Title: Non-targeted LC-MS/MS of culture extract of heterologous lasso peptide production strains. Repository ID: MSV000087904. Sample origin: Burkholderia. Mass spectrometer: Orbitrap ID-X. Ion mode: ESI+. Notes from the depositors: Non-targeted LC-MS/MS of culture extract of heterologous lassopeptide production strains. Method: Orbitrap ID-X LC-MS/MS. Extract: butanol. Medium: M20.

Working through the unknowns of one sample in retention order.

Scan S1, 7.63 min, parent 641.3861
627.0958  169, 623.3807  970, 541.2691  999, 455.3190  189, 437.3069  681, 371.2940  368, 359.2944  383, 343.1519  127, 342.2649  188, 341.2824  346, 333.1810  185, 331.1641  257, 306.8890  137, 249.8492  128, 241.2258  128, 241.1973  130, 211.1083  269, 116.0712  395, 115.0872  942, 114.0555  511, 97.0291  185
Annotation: Fragments with one fitting formula: 116.0712 C5H10NO2+, 115.0872 C5H11N2O+, 114.0555 C5H8NO2+, 97.0291 C5H5O2+.

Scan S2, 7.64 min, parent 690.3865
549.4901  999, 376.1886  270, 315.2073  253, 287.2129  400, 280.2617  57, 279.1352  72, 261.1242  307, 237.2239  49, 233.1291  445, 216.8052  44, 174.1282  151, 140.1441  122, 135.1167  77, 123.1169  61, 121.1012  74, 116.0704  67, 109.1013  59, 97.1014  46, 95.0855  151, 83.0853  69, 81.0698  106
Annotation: Fragments with one fitting formula: 174.1282 C12H16N+, 140.1441 C9H18N+, 135.1167 C10H15+, 123.1169 C9H15+, 121.1012 C9H13+, 116.0704 C5H10NO2+, 109.1013 C8H13+, 95.0855 C7H11+, 83.0853 C6H11+, 81.0698 C6H9+.

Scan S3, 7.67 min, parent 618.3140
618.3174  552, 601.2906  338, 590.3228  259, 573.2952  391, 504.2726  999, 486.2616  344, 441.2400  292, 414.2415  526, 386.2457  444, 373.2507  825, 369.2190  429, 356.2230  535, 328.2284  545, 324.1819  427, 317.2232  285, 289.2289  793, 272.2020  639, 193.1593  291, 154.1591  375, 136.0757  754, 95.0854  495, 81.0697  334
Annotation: Fragments with one fitting formula: 154.1591 C10H20N+, 136.0757 C8H10NO+, 95.0854 C7H11+, 81.0697 C6H9+. Commonly read as 136.0757 (tyrosine immonium), though other structures fit.

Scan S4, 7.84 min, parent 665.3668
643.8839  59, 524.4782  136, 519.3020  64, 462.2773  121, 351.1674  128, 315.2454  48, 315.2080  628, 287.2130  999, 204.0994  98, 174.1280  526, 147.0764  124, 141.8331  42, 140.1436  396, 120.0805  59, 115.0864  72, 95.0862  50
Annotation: Fragments with one fitting formula: 174.1280 C12H16N+, 147.0764 C5H11N2O3+, 140.1436 C9H18N+, 120.0805 C8H10N+, 115.0864 C5H11N2O+.

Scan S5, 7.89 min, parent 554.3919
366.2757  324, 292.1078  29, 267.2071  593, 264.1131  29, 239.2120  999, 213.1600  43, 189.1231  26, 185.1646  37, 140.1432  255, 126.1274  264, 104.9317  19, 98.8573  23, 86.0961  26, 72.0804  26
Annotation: Fragments with one fitting formula: 140.1432 C9H18N+, 126.1274 C8H16N+.

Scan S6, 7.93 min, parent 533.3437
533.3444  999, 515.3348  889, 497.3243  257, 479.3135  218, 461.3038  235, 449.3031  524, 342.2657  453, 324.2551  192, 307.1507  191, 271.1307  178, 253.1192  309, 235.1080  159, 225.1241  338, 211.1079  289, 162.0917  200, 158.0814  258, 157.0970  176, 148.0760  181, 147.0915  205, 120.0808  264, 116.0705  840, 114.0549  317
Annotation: Fragments with one fitting formula: 158.0814 C7H12NO3+, 157.0970 C7H13N2O2+, 147.0915 C9H11N2+, 120.0808 C8H10N+, 116.0705 C5H10NO2+, 114.0549 C5H8NO2+. Commonly read as 120.0808 (phenylalanine immonium), though other structures fit.

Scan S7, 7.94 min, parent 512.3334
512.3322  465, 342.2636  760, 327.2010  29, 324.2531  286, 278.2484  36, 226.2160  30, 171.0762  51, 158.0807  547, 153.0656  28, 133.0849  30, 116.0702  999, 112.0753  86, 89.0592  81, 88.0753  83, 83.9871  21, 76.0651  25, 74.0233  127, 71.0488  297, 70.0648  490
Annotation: Candidate ion formulas, none certain: C26H46N3O7+ (96% of fragment height). Fragments with one fitting formula: 171.0762 C7H11N2O3+, 116.0702 C5H10NO2+, 89.0592 C4H9O2+, 88.0753 C4H10NO+, 74.0233 C2H4NO2+, 70.0648 C4H8N+. Commonly read as 70.0648 (proline immonium), though other structures fit.

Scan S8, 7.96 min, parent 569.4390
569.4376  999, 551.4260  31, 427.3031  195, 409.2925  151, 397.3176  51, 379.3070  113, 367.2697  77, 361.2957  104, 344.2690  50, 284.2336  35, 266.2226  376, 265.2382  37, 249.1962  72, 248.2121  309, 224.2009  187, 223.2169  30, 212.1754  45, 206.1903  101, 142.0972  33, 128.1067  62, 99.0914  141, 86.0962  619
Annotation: Candidate ion formulas, none certain: C29H57N6O5+ (97% of fragment height). Fragments with one fitting formula: 142.0972 C6H12N3O+, 99.0914 C5H11N2+, 86.0962 C5H12N+. Commonly read as 86.0962 (leucine or isoleucine immonium), though other structures fit.

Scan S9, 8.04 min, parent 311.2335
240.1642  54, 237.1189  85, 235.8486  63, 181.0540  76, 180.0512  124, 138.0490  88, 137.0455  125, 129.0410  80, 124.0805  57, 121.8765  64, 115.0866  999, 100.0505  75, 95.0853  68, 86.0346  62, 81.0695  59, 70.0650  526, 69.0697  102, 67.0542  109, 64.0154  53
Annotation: C17H31N2O3+; most likely C17H30N2O3 as [M+H]+. No structure assigned. Likely class: Carboxylic acids and derivatives. (p = 0.85).
Peak assignments: 67.0542 C5H7+ | 69.0697 C5H9+ | 70.0650 C4H8N+ | 81.0695 C6H9+ | 95.0853 C7H11+ | 115.0866 C5H11N2O+

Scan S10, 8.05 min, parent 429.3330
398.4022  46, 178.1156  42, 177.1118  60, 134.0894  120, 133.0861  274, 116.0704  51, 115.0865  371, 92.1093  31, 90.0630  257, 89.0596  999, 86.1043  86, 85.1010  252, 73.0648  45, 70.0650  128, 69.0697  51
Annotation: Candidate ion formulas, none certain: C23H45N2O5+ (69% of fragment height). The first would be C23H44N2O5 as [M+H]+. Assuming C23H45N2O5+: fragment formulas: 116.0704 C5H10NO2+, 115.0865 C5H11N2O+, 85.1010 C6H13+, 73.0648 C4H9O+, 70.0650 C4H8N+, 69.0697 C5H9+.

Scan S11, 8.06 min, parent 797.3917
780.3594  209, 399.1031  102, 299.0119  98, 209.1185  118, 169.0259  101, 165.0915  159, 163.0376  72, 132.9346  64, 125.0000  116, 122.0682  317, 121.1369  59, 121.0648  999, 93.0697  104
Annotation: Fragments with one fitting formula: 165.0915 C10H13O2+, 121.0648 C8H9O+, 93.0697 C7H9+.

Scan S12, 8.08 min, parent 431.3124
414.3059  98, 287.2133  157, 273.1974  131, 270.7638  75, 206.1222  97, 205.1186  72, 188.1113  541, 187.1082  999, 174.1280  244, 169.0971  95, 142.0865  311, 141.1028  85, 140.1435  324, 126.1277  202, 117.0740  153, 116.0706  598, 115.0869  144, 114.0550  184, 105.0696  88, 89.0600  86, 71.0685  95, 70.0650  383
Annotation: Tentative composition C22H43N2O6+. (p = 0.58).
Peak assignments: 70.0650 C4H8N+ | 105.0696 C8H9+ | 114.0550 C5H8NO2+ | 115.0869 C5H11N2O+ | 116.0706 C5H10NO2+ | 126.1277 C8H16N+ | 140.1435 C9H18N+ | 141.1028 C7H13N2O+ | 142.0865 C7H12NO2+ | 169.0971 C8H13N2O2+ | 174.1280 C12H16N+ | 187.1082 C8H15N2O3+ | 205.1186 C8H17N2O4+

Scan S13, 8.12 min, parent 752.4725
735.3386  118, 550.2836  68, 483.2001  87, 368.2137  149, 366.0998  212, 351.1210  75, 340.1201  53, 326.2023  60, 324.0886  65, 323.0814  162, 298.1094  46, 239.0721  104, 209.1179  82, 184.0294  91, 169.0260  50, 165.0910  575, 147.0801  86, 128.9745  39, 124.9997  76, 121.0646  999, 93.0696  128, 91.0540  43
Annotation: Fragments with one fitting formula: 121.0646 C8H9O+, 93.0696 C7H9+.

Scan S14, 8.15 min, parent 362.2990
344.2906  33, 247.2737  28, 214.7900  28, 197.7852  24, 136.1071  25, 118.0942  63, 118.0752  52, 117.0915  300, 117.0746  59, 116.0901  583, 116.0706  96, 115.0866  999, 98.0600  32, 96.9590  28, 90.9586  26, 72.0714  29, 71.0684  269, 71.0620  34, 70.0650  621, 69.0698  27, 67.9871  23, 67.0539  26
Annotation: Fragments with one fitting formula: 117.0915 C6H13O2+, 116.0706 C5H10NO2+, 115.0866 C5H11N2O+, 70.0650 C4H8N+. Commonly read as 70.0650 (proline immonium), though other structures fit.

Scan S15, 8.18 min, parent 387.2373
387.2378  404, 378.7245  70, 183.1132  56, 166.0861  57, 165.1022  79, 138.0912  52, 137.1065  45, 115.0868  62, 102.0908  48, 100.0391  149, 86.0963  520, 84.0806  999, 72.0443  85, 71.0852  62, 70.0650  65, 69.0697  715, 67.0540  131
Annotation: Fragments with one fitting formula: 165.1022 C9H13N2O+, 138.0912 C8H12NO+, 115.0868 C5H11N2O+, 100.0391 C4H6NO2+, 86.0963 C5H12N+, 84.0806 C5H10N+, 72.0443 C3H6NO+, 71.0852 C5H11+, 70.0650 C4H8N+, 69.0697 C5H9+, 67.0540 C5H7+. Commonly read as 86.0963 (leucine or isoleucine immonium), 84.0806 (lysine or pipecolate immonium), though other structures fit.

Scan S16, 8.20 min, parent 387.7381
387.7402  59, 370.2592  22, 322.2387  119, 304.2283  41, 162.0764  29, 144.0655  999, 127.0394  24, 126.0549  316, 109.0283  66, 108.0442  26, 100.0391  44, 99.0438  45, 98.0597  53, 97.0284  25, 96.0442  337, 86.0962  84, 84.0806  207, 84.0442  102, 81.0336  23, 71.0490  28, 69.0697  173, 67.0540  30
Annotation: Fragments with one fitting formula: 144.0655 C6H10NO3+, 126.0549 C6H8NO2+, 109.0283 C6H5O2+, 96.0442 C5H6NO+, 86.0962 C5H12N+, 84.0806 C5H10N+, 84.0442 C4H6NO+, 69.0697 C5H9+. Commonly read as 84.0806 (lysine or pipecolate immonium), though other structures fit.

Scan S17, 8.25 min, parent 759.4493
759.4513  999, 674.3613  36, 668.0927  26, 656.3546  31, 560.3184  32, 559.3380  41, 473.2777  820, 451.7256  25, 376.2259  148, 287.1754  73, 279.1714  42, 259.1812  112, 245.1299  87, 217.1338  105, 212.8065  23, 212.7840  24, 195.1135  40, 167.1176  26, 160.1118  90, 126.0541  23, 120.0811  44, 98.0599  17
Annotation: Fragments with one fitting formula: 160.1118 C11H14N+, 120.0811 C8H10N+.

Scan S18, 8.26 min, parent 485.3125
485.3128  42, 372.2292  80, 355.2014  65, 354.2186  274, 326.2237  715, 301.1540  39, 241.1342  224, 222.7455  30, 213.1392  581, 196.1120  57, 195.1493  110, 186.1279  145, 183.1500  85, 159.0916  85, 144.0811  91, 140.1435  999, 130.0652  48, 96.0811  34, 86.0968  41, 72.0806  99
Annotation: Tentative composition C27H41N4O4+. Likely class: Carboxylic acids and derivatives. (p = 0.81).
Peak assignments: 72.0806 C4H10N+ | 86.0968 C5H12N+ | 130.0652 C9H8N+ | 140.1435 C9H18N+ | 144.0811 C10H10N+ | 159.0916 C10H11N2+ | 183.1500 C10H19N2O+ | 186.1279 C13H16N+ | 195.1493 C11H19N2O+ | 196.1120 C14H14N+ | 213.1392 C14H17N2+ | 241.1342 C15H17N2O+ | 326.2237 C20H28N3O+ | 354.2186 C21H28N3O2+ | 355.2014 C21H27N2O3+ | 372.2292 C21H30N3O3+ | 485.3128 C27H41N4O4+ precursor

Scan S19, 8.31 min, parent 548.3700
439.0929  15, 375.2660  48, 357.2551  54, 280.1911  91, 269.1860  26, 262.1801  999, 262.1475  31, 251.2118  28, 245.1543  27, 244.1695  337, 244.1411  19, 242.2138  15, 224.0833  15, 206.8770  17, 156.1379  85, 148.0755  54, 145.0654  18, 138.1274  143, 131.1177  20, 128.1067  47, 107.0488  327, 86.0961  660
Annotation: Candidate ion formulas, none certain: C30H50N3O6+ (92% of fragment height). Fragments with one fitting formula: 138.1274 C9H16N+, 86.0961 C5H12N+. Commonly read as 86.0961 (leucine or isoleucine immonium), though other structures fit.

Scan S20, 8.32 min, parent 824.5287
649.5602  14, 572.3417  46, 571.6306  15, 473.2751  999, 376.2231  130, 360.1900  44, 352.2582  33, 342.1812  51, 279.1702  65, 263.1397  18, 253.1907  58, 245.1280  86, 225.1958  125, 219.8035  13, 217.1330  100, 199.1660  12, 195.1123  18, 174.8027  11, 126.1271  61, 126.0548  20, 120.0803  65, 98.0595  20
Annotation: Fragments with one fitting formula: 126.1271 C8H16N+, 120.0803 C8H10N+.

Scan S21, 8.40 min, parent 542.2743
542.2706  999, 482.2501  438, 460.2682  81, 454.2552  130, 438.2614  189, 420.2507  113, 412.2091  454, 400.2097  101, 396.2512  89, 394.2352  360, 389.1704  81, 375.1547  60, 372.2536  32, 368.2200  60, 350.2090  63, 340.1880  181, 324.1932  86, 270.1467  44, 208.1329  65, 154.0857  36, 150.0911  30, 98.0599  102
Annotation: Tentatively Thailanstatin D, CC(=O)OC(C)C=CC(=O)NC1CC(C)C(CC=C(C)C=CC2CC3(CO3)CC(CC(=O)O)O2)OC1C or a related isomer (C28H41NO8, [M+Na]+). (p = 0.51).
Peak assignments: 98.0599 C5H8NO+ | 150.0911 C9H12NO+ | 154.0857 C8H12NO2+ | 208.1329 C12H18NO2+ | 270.1467 C15H21NNaO2+ | 324.1932 C19H27NNaO2+ | 340.1880 C19H27NNaO3+ | 350.2090 C21H29NNaO2+ | 368.2200 C21H31NNaO3+ | 372.2536 C23H34NO3+ | 394.2352 C23H33NNaO3+ | 396.2512 C23H35NNaO3+ | 400.2097 C21H31NNaO5+ | 412.2091 C22H31NNaO5+ | 420.2507 C25H35NNaO3+ | 438.2614 C25H37NNaO4+ | 454.2552 C25H37NNaO5+ loss of C3H4O3 | 482.2501 C26H37NNaO6+ loss of C2H4O2 | 542.2706 C28H41NNaO8+ precursor
Ranked candidates for C28H41NO8 [M+Na]+: Thailanstatin D, CC(=O)OC(C)C=CC(=O)NC1CC(C)C(CC=C(C)C=CC2CC3(CO3)CC(CC(=O)O)O2)OC1C, p=0.28 | Spliceostatin D, C=C1CC(CC(=O)O)OC(C=CC(C)=CCC2OC(C)C(NC(=O)C=CC(C)OC(C)=O)CC2C)C1O, p=0.07 | C=C1OC12CC(C)(O)OC(C=CC(C)=CCC1OC(C)C(NC(=O)C=CC(C)OC(C)=O)CC1C)C2O, p=0.05 | other, p=0.60

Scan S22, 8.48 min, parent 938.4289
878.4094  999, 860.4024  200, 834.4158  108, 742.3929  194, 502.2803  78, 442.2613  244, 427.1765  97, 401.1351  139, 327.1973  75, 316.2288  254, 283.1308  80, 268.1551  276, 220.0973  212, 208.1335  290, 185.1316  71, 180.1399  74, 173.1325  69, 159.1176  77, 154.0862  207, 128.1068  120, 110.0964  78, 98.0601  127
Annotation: Fragments with one fitting formula: 173.1325 C13H17+, 154.0862 C8H12NO2+, 128.1068 C7H14NO+, 110.0964 C7H12N+, 98.0601 C5H8NO+.
